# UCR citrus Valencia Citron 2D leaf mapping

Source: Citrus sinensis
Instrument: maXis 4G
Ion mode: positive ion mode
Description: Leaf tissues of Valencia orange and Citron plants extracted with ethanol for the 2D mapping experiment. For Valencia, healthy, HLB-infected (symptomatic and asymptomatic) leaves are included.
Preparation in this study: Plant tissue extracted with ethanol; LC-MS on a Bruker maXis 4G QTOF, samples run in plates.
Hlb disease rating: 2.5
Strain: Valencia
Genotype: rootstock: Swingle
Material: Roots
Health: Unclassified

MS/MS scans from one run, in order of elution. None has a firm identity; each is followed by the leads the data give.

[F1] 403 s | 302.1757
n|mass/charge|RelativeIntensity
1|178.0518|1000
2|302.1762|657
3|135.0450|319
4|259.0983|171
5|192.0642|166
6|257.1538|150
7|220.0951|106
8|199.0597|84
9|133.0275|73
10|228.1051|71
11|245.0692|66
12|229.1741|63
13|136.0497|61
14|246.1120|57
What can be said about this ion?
Mass differences fit CH3NO to 257.1538. Ion formula probably C18H24NO3+.

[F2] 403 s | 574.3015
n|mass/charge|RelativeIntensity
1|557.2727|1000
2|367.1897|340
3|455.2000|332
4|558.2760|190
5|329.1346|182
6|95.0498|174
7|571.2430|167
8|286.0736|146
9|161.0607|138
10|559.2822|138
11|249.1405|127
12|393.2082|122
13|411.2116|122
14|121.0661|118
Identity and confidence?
Mass differences fit NH3 to 557.2727. Fragments with one fitting formula: 121.0661 C8H9O+.

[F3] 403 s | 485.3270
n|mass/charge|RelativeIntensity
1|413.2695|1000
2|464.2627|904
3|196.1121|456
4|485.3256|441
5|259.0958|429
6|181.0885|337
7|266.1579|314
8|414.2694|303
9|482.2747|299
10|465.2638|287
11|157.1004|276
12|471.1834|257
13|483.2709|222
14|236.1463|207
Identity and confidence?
Ion formula probably C30H45O5+. Some main peaks are unassigned, so the spectrum may be mixed.

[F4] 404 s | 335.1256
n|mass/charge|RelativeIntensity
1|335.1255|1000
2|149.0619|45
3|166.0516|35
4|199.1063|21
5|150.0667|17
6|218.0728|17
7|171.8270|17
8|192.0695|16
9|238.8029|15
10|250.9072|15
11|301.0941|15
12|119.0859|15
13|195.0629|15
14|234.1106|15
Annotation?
The ion is C19H20NaO4+. This ion alone may not settle the call.

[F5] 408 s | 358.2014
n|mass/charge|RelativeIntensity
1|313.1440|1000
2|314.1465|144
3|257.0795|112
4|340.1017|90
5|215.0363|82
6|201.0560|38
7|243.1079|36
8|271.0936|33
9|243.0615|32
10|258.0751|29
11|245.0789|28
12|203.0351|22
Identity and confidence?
Mass differences fit C2H7N to 313.1440. Ion formula probably C21H28NO4+. This scan alone may not settle the call.

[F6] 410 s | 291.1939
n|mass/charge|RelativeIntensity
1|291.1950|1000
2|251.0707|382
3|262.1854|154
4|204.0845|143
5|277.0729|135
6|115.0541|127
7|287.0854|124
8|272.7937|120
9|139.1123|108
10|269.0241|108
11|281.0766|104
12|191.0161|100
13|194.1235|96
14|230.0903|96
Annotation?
The ion is C16H28NaO3+. This ion alone may not settle the call. Some main peaks are unassigned, so the spectrum may be mixed.

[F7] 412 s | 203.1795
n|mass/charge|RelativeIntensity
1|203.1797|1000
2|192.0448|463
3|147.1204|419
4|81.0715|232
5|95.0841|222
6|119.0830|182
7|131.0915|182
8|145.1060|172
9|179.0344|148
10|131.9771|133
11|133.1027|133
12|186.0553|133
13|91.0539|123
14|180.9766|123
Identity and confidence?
Ion formula probably C15H23+. Some main peaks are unassigned, so the spectrum may be mixed.

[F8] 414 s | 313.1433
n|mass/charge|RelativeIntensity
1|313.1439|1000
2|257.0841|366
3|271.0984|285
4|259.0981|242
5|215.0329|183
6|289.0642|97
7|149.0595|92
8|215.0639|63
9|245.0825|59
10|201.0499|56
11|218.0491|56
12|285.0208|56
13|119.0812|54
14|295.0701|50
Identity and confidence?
Mass differences fit C3H6 to 271.0984, C5H8 to 245.0825. Likely formula C19H20O4 ([M+H]+, ion C19H21O4+).
